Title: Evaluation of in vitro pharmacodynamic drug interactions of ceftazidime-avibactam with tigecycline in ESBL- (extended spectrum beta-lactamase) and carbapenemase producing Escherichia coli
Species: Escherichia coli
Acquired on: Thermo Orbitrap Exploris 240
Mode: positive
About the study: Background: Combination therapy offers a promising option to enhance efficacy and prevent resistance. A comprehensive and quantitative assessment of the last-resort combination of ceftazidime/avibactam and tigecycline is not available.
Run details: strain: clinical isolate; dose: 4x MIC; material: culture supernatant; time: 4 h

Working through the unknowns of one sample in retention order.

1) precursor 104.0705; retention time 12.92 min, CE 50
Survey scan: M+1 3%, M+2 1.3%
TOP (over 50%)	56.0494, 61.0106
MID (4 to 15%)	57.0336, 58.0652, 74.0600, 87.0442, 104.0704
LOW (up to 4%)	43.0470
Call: Likely formula C4H9NO2 ([M+H]+, ion C4H10NO2+). (p = 0.86).
Peaks: 56.0494: C3H6N+ (loss of CH4O2); 57.0336: C3H5O+ (loss of CH5NO); 58.0652: C3H8N+ (loss of CH2O2); 74.0600: C3H8NO+ (loss of CH2O); 87.0442: C4H7O2+ (loss of NH3); 104.0704: C4H10NO2+ precursor
Candidates for C4H9NO2 [M+H]+, with the chance of each: (3-aminooxetan-3-yl)methanol, NC1(CO)COC1, p=0.11; other, p=0.89

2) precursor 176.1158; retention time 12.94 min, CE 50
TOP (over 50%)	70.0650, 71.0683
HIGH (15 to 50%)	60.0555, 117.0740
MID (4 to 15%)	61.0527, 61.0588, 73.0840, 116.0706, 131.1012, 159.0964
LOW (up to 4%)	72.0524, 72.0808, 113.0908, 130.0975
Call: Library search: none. Formula: undetermined. By mass alone: 116.0706 C5H10NO2+, 70.0650 C4H8N+. Possible markers: 70.0650 (proline immonium). The spectrum may be mixed.

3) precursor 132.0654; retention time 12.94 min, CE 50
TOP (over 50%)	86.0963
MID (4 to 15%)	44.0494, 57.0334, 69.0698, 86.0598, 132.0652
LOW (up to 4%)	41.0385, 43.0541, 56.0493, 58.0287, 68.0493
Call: Ion formula C5H10NO3+; adduct and structure open. Much of the strong signal is not assigned to this ion. The spectrum may be mixed.

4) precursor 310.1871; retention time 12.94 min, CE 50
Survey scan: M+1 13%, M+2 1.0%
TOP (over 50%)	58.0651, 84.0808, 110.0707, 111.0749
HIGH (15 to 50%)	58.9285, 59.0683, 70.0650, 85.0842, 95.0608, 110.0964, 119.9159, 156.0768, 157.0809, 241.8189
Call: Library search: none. Formula: undetermined. By mass alone: 156.0768 C6H10N3O2+, 110.0964 C7H12N+, 84.0808 C5H10N+, 70.0650 C4H8N+, 58.0651 C3H8N+. Possible markers: 84.0808 (lysine or pipecolate immonium), 70.0650 (proline immonium).

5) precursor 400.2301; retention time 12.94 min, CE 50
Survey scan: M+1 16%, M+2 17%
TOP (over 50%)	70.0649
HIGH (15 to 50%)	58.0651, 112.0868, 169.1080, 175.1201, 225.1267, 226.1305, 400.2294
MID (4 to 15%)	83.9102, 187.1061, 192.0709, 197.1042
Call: Likely formula C16H29N7O5 ([M+H]+, ion C16H30N7O5+). Likely class: Polypeptides. This scan alone may not settle the call. (p = 0.78).
Peaks: 58.0651: C3H8N+; 70.0649: C4H8N+; 112.0868: C5H10N3+; 169.1080: C7H13N4O+; 225.1267: C14H15N3+•; 226.1305: C9H16N5O2+; 400.2294: C16H30N7O5+ precursor

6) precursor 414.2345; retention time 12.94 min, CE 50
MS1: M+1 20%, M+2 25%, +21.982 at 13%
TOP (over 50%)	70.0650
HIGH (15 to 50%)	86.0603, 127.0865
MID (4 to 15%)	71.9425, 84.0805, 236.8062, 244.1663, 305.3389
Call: Tentatively NCCCCC(NC(=O)C1CCCN1C(=O)CNC(=O)C1CC(O)CN1)C(=O)O or a related isomer (C18H31N5O6, [M+H]+). Likely class: Polypeptides. (p = 0.66).
Peaks: 70.0650: C4H8N+; 84.0805: C5H10N+; 86.0603: C4H8NO+; 127.0865: C6H11N2O+; 244.1663: C11H22N3O3+
Candidates for C18H31N5O6 [M+H]+, with the chance of each: NCCCCC(NC(=O)C1CCCN1C(=O)CNC(=O)C1CC(O)CN1)C(=O)O, p=0.66; other, p=0.34

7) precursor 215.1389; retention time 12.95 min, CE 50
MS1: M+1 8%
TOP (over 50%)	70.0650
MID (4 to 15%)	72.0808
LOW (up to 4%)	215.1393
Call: Likely H-Pro-Val-OH, CC(C)C(NC(=O)C1CCCN1)C(=O)O or a close isomer (C10H18N2O3, [M+H]+). Likely class: Carboxylic acids and derivatives. (p = 0.78).
Peaks: 70.0650: C4H8N+; 72.0808: C4H10N+; 215.1393: C10H19N2O3+ precursor
Candidates for C10H18N2O3 [M+H]+, with the chance of each: H-Pro-Val-OH, CC(C)C(NC(=O)C1CCCN1)C(=O)O, p=0.78; other, p=0.22

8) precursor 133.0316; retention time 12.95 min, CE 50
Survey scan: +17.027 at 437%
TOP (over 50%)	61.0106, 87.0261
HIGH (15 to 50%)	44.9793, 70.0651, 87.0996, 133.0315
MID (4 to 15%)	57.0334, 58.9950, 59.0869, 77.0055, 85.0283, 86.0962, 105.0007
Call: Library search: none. Formula: undetermined. Precursor loses CH2O2 to 87.0261. By mass alone: 85.0283 C4H5O2+, 57.0334 C3H5O+.

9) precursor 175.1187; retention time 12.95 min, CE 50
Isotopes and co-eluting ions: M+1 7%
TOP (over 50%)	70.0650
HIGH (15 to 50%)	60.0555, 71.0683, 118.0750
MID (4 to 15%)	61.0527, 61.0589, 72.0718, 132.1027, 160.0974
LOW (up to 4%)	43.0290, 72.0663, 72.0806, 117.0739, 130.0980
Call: [M+H]+ of C6H14N4O2; best candidate, uncertain: Arginine, NC(N)=NCCCC(N)C(=O)O. Likely class: Carboxylic acids and derivatives. (p = 0.55).
Peaks: 70.0650: C4H8N+
Candidates for C6H14N4O2 [M+H]+, with the chance of each: Arginine, NC(N)=NCCCC(N)C(=O)O, p=0.55; other, p=0.45

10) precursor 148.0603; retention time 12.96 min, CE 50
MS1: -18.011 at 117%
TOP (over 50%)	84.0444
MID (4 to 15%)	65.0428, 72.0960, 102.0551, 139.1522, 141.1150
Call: [M+H]+ of C5H9NO4; best candidate, uncertain: glutamic acid, NC(CCC(=O)O)C(=O)O. Likely class: Carboxylic acids and derivatives. (p = 0.61).
Peaks: 84.0444: C4H6NO+ (loss of CH2O2 + H2O); 102.0551: C4H8NO2+ (loss of CH2O2)
Candidates for C5H9NO4 [M+H]+, with the chance of each: glutamic acid, NC(CCC(=O)O)C(=O)O, p=0.61; 4-Hydroxyglutamate semialdehyde, NC(CC(O)C=O)C(=O)O, p=0.06; other, p=0.33

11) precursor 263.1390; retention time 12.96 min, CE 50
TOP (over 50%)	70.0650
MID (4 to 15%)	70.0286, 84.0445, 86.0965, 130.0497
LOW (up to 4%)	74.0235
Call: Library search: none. Formula: undetermined. By mass alone: 130.0497 C5H8NO3+, 86.0965 C5H12N+, 84.0445 C4H6NO+, 70.0650 C4H8N+. Possible markers: 70.0650 (proline immonium). The spectrum may be mixed.

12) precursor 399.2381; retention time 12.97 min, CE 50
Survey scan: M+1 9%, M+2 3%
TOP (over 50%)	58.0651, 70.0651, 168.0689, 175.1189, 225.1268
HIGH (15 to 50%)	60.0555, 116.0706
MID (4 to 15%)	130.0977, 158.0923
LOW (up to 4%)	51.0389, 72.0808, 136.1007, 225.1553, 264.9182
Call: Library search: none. Formula: undetermined. By mass alone: 158.0923 C6H12N3O2+, 130.0977 C5H12N3O+, 116.0706 C5H10NO2+, 70.0651 C4H8N+, 58.0651 C3H8N+. Possible markers: 70.0651 (proline immonium).

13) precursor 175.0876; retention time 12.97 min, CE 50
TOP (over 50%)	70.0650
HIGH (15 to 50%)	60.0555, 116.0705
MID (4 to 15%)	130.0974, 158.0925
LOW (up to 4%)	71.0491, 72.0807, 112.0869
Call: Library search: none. Formula: undetermined. The spectrum may be mixed.

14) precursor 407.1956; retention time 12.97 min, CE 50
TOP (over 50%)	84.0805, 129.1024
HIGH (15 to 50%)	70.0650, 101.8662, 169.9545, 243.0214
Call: Tentatively Lys-Glu-Met, CSCCC(NC(=O)C(CCC(=O)O)NC(=O)C(N)CCCCN)C(=O)O or a related isomer (C16H30N4O6S, [M+H]+). This scan alone may not settle the call. (p = 0.57).
Peaks: 70.0650: C4H8N+; 84.0805: C5H10N+; 129.1024: C6H13N2O+
Candidates for C16H30N4O6S [M+H]+, with the chance of each: Lys-Glu-Met, CSCCC(NC(=O)C(CCC(=O)O)NC(=O)C(N)CCCCN)C(=O)O, p=0.57; other, p=0.43

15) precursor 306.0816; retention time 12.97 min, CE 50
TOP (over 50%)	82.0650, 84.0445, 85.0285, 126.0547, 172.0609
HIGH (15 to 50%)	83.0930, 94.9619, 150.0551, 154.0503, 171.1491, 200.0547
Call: Likely formula C11H15NO9 ([M+H]+, ion C11H16NO9+). (p = 0.72).
Peaks: 82.0650: C5H8N+; 84.0445: C4H6NO+; 85.0285: C4H5O2+; 126.0547: C6H8NO2+; 150.0551: C8H8NO2+; 154.0503: C7H8NO3+; 172.0609: C7H10NO4+; 200.0547: C8H10NO5+

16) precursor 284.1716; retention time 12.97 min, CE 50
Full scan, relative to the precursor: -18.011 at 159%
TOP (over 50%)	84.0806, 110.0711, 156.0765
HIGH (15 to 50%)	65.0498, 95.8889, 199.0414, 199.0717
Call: Tentatively lysylhistidine, NCCCCC(N)C(=O)NC(Cc1cnc[nH]1)C(=O)O or a related isomer (C12H21N5O3, [M+H]+). Likely class: Carboxylic acids and derivatives. (p = 0.70).
Peaks: 84.0806: C5H10N+; 110.0711: C5H8N3+; 156.0765: C6H10N3O2+
Candidates for C12H21N5O3 [M+H]+, with the chance of each: lysylhistidine, NCCCCC(N)C(=O)NC(Cc1cnc[nH]1)C(=O)O, p=0.70; other, p=0.30

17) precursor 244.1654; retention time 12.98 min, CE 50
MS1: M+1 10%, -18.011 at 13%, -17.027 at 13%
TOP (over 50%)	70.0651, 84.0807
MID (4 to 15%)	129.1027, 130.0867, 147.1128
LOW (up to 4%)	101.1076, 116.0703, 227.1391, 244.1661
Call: Tentatively Lysylproline, NCCCCC(N)C(=O)N1CCCC1C(=O)O or a related isomer (C11H21N3O3, [M+H]+). Likely class: Carboxylic acids and derivatives. (p = 0.50).
Peaks: 70.0651: C4H8N+; 84.0807: C5H10N+; 129.1027: C6H13N2O+; 130.0867: C6H12NO2+; 147.1128: C6H15N2O2+ (loss of C5H7NO); 244.1661: C11H22N3O3+ precursor
Candidates for C11H21N3O3 [M+H]+, with the chance of each: Lysylproline, NCCCCC(N)C(=O)N1CCCC1C(=O)O, p=0.17; prolyllysine, NCCCCC(NC(=O)C1CCCN1)C(=O)O, p=0.14; other, p=0.69

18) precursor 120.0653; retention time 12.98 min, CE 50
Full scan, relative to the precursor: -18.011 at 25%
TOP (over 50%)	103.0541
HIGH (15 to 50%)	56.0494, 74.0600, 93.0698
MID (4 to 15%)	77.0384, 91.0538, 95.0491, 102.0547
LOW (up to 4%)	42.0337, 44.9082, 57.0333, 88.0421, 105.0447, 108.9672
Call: Ion formula C4H10NO3+; adduct and structure open.

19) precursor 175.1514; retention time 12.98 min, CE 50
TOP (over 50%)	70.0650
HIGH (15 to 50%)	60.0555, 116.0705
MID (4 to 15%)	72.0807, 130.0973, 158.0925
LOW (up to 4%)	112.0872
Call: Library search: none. Formula: undetermined. The spectrum may be mixed.
